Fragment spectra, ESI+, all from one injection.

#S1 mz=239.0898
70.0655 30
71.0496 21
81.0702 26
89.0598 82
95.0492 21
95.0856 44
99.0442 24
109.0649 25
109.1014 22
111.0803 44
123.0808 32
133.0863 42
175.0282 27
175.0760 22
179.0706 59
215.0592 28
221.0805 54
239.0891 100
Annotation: Precursor loses H2O to 221.0805. Fragments with one fitting formula: 109.1014 C8H13+, 95.0856 C7H11+, 89.0598 C4H9O2+, 81.0702 C6H9+, 71.0496 C4H7O+, 70.0655 C4H8N+. Possible markers: 89.0598 (polyethylene glycol unit), 70.0655 (proline immonium). Eluted at 71 s.

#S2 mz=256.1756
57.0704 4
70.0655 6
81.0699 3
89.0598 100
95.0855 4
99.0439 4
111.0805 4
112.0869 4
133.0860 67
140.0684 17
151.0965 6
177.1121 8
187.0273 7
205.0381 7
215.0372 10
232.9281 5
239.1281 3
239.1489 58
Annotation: Likely pentaethylene glycol, OCCOCCOCCOCCOCCO (C10H22O6, [M+NH4]+). Class: Organooxygen compounds. Confidence 0.87. Eluted at 58 s.
Structure candidates for C10H22O6 [M+NH4]+, most likely first: pentaethylene glycol, OCCOCCOCCOCCOCCO, p=0.87; other, p=0.13
Assigned peaks: 89.0598: C4H9O2+ (piece *CCOCCO); 99.0439: C5H7O2+; 151.0965: C6H15O4+ (piece *OCCOCCOCCO); 177.1121: C8H17O4+ (piece *CCOCCOCCOCCO); 239.1489: C10H23O6+ (loss of NH3)

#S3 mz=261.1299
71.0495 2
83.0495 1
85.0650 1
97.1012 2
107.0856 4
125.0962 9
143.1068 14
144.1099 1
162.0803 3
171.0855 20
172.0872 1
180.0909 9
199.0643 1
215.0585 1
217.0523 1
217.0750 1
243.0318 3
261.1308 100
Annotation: Best ion formula, uncertain: C10H22NaO6+. This ion alone may not settle the call. Eluted at 59 s.

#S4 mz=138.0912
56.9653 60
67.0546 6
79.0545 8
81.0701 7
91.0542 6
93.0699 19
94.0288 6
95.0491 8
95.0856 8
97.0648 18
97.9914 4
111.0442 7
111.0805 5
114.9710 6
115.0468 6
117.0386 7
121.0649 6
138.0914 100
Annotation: C8H12NO+; most likely C8H11NO as [M+H]+. No structure assigned. Confidence 0.75. Eluted at 67 s.
Assigned peaks: 67.0546: C5H7+ (loss of C3H5NO); 79.0545: C6H7+ (loss of C2H5NO); 81.0701: C6H9+ (loss of C2H3NO); 91.0542: C7H7+ (loss of CH5NO); 93.0699: C7H9+ (loss of CH3NO); 94.0288: C5H4NO+ (loss of C3H8); 95.0491: C6H7O+ (loss of C2H5N); 95.0856: C7H11+ (loss of HNCO); 97.0648: C6H9O+ (loss of C2H3N); 111.0805: C7H11O+ (loss of HCN); 121.0649: C8H9O+ (loss of NH3); 138.0914: precursor

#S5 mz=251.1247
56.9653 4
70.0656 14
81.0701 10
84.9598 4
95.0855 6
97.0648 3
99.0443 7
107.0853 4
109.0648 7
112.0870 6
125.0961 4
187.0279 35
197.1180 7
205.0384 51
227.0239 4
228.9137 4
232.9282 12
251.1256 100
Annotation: Fragments with one fitting formula: 107.0853 C8H11+, 99.0443 C5H7O2+, 95.0855 C7H11+, 81.0701 C6H9+, 70.0656 C4H8N+. Possible markers: 70.0656 (proline immonium). Eluted at 64 s.

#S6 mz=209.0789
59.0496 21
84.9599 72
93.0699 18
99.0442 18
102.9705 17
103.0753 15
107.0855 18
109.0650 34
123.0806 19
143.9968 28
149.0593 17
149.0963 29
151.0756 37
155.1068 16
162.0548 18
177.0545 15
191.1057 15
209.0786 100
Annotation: Fragments with one fitting formula: 109.0650 C7H9O+, 107.0855 C8H11+, 99.0442 C5H7O2+, 93.0699 C7H9+, 59.0496 C3H7O+. Eluted at 72 s.

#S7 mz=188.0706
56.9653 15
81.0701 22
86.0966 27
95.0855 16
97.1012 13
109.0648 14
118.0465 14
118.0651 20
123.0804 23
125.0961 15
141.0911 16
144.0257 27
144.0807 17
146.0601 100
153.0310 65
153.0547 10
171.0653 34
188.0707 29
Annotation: Best ion formula, uncertain: C11H10NO2+. Eluted at 60 s.

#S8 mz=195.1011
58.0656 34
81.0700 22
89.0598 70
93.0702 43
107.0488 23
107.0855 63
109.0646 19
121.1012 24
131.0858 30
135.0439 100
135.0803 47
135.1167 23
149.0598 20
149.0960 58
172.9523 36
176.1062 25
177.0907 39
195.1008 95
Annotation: Precursor loses H2O to 177.0907, CH2O2 to 149.0960, C2H6O to 149.0598, CH2O2 + H2O to 131.0858. Fragments with one fitting formula: 135.1167 C10H15+, 131.0858 C10H11+, 107.0855 C8H11+, 93.0702 C7H9+, 89.0598 C4H9O2+, 81.0700 C6H9+, 58.0656 C3H8N+. Possible markers: 89.0598 (polyethylene glycol unit). Eluted at 72 s.

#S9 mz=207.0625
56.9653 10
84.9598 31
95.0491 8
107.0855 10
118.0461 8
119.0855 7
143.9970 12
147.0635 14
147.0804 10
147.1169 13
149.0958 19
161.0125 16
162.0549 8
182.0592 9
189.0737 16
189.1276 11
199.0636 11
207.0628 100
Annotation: Fragments with one fitting formula: 107.0855 C8H11+. Eluted at 61 s.

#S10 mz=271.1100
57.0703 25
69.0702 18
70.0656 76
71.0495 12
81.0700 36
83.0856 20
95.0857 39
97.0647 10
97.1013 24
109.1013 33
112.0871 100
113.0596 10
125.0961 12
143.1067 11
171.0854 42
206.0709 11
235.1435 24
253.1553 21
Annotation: Fragments with one fitting formula: 109.1013 C8H13+, 97.1013 C7H13+, 95.0857 C7H11+, 83.0856 C6H11+, 81.0700 C6H9+, 71.0495 C4H7O+, 70.0656 C4H8N+, 69.0702 C5H9+, 57.0703 C4H9+. Possible markers: 70.0656 (proline immonium). Eluted at 57 s.

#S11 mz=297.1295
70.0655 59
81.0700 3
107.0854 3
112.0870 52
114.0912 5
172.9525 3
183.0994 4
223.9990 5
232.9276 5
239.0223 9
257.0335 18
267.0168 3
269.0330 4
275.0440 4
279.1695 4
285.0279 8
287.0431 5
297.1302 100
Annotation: Reads as inorganic or metal-containing ion. This scan alone may not settle the call. Confidence 0.69. Eluted at 59 s.

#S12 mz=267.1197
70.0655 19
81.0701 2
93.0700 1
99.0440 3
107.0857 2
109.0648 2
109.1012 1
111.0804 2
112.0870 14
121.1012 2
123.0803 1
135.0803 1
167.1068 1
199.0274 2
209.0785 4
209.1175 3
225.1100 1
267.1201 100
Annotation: Fragments with one fitting formula: 107.0857 C8H11+, 93.0700 C7H9+, 81.0701 C6H9+, 70.0655 C4H8N+. Possible markers: 70.0655 (proline immonium). Eluted at 71 s.

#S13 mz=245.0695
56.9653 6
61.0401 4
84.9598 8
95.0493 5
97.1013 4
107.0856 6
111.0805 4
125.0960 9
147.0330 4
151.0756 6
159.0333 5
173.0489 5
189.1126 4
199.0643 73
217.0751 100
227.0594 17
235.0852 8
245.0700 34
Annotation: Reads as metal adduct ion. Confidence 0.85. Eluted at 63 s.

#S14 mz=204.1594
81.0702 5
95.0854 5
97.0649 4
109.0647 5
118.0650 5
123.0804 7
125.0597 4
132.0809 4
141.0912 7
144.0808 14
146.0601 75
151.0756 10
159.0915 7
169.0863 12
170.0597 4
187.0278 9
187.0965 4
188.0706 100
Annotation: Best ion formula, uncertain: C10H22NO3+. This scan alone may not settle the call. Some main peaks are unassigned, so the spectrum may be mixed. Eluted at 62 s.

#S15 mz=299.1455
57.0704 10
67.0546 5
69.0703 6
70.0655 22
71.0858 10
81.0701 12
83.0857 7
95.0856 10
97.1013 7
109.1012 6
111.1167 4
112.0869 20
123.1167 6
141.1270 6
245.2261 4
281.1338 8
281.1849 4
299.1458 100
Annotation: Fragments with one fitting formula: 123.1167 C9H15+, 111.1167 C8H15+, 109.1012 C8H13+, 97.1013 C7H13+, 95.0856 C7H11+, 83.0857 C6H11+, 81.0701 C6H9+, 71.0858 C5H11+, 70.0655 C4H8N+, 69.0703 C5H9+, 67.0546 C5H7+, 57.0704 C4H9+. Possible markers: 70.0655 (proline immonium). Eluted at 70 s.

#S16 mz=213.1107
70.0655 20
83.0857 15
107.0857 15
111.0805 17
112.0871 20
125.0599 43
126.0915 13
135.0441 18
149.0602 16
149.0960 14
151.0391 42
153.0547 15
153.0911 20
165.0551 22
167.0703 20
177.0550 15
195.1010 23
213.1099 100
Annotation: Precursor loses H2O to 195.1010, C2H6O to 167.0703, CH2O2 + H2O to 149.0960. Fragments with one fitting formula: 125.0599 C7H9O2+, 107.0857 C8H11+, 83.0857 C6H11+, 70.0655 C4H8N+. Possible markers: 70.0655 (proline immonium). Eluted at 67 s.

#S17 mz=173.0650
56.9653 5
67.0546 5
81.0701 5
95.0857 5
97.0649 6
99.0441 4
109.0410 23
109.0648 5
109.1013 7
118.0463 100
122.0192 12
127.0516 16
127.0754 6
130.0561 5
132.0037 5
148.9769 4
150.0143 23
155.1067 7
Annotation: Fragments with one fitting formula: 109.1013 C8H13+, 95.0857 C7H11+, 81.0701 C6H9+. Eluted at 55 s.

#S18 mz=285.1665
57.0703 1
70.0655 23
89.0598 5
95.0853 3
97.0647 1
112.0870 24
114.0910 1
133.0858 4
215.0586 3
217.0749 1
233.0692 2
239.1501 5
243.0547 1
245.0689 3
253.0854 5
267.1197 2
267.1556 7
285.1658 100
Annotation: Precursor loses H2O to 267.1556. Fragments with one fitting formula: 95.0853 C7H11+, 89.0598 C4H9O2+, 70.0655 C4H8N+. Possible markers: 89.0598 (polyethylene glycol unit), 70.0655 (proline immonium). Eluted at 65 s.

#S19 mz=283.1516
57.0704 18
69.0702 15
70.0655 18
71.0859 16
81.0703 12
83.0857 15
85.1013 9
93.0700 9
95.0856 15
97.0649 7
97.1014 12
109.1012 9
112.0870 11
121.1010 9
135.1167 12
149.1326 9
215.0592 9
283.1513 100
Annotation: Fragments with one fitting formula: 109.1012 C8H13+, 97.1014 C7H13+, 95.0856 C7H11+, 93.0700 C7H9+, 85.1013 C6H13+, 83.0857 C6H11+, 81.0703 C6H9+, 71.0859 C5H11+, 70.0655 C4H8N+, 69.0702 C5H9+, 57.0704 C4H9+. Possible markers: 70.0655 (proline immonium). Eluted at 69 s.

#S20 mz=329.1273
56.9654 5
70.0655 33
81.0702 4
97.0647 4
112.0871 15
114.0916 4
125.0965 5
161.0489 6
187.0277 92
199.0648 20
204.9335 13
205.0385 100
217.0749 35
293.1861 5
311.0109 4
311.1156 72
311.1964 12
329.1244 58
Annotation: Fragments with one fitting formula: 70.0655 C4H8N+. Possible markers: 70.0655 (proline immonium). Tentative formulas, best first: C13H21N4O4S+ (score 0.27, explains 83%). Eluted at 61 s.

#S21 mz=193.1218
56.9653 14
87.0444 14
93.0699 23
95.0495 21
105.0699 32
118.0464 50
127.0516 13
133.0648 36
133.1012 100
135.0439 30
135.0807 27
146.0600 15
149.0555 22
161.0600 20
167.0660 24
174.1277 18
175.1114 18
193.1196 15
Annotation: C12H17O2+; most likely C12H16O2 as [M+H]+. No structure assigned. Confidence 0.87. Eluted at 61 s.
Assigned peaks: 87.0444: C4H7O2+; 93.0699: C7H9+; 95.0495: C6H7O+ (loss of C6H10O); 105.0699: C8H9+ (loss of C4H8O2); 133.0648: C9H9O+ (loss of C3H8O); 135.0439: C8H7O2+ (loss of C4H10); 175.1114: C12H15O+ (loss of H2O)

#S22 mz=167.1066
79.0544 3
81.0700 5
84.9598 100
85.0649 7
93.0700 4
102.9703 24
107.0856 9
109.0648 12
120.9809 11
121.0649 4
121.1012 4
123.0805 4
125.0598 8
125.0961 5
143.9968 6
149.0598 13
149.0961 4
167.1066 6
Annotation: C10H15O2+; most likely C10H14O2 as [M+H]+. No structure assigned. Some main peaks are unassigned, so the spectrum may be mixed. Eluted at 65 s.

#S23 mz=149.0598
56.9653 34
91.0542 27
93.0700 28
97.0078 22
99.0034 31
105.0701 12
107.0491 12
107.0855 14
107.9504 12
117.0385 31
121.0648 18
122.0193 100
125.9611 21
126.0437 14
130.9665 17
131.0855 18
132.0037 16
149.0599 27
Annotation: Best ion formula, uncertain: C9H9O2+. Some main peaks are unassigned, so the spectrum may be mixed. Eluted at 68 s.

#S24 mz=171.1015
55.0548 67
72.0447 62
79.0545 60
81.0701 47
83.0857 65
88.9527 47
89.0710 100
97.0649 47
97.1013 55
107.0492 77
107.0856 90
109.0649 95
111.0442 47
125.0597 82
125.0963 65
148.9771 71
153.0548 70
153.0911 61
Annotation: C9H15O3+; most likely C9H14O3 as [M+H]+. No structure assigned. Confidence 0.96. Eluted at 65 s.
Assigned peaks: 55.0548: C4H7+; 79.0545: C6H7+ (loss of C3H8O3); 81.0701: C6H9+ (loss of C3H6O3); 83.0857: C6H11+ (loss of C3H4O3); 97.0649: C6H9O+ (loss of C3H6O2); 97.1013: C7H13+ (loss of C2H2O3); 107.0492: C7H7O+ (loss of C2H8O2); 107.0856: C8H11+ (loss of CH2O2 + H2O); 109.0649: C7H9O+ (loss of C2H6O2); 111.0442: C6H7O2+ (loss of C3H8O); 125.0597: C7H9O2+ (loss of C2H6O); 153.0911: C9H13O2+ (loss of H2O)

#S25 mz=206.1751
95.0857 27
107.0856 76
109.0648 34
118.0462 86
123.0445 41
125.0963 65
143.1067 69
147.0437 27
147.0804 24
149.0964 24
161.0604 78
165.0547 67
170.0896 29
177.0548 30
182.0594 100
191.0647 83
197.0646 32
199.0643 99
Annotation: C10H24NO3+; most likely C10H20O3 as [M+NH4]+. No structure assigned. Some main peaks are unassigned, so the spectrum may be mixed. Eluted at 56 s.

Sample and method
Species: Homo sapiens
Instrument: Q Exactive
Extract: ethanol-water (9:1)
Clinical group: healthy
Material: anal region
Method: C18 positive ESI, Q Exactive
Project: Amerindians UrbanizationGradient
Tags: feces, urine, skin, urban
